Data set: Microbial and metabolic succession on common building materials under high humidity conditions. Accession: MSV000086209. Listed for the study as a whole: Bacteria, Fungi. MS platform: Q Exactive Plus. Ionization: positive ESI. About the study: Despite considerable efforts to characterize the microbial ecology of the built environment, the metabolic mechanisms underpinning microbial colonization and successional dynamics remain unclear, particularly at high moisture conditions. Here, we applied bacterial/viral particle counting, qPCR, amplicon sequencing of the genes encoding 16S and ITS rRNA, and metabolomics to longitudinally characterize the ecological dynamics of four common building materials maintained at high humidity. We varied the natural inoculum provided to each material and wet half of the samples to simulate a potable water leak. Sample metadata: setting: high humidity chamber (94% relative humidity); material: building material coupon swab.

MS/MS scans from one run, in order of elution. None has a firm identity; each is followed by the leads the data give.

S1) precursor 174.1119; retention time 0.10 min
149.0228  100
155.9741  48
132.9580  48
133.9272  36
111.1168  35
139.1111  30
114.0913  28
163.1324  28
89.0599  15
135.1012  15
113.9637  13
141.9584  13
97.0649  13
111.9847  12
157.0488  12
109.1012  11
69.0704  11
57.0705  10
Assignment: Ion C8H16NO3+, likely [M+H]+ of C8H15NO3; structure open. Some main peaks are unassigned, so the spectrum may be mixed.

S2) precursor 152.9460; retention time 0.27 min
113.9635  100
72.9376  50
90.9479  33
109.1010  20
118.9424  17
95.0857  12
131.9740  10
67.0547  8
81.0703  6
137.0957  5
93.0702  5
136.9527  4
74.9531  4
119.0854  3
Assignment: Likely inorganic or metal-containing ion.

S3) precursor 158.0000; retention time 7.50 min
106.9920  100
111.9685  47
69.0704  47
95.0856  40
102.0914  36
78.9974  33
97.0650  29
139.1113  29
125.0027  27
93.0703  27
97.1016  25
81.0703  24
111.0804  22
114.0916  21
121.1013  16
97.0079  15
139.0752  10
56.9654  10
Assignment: Not annotated.
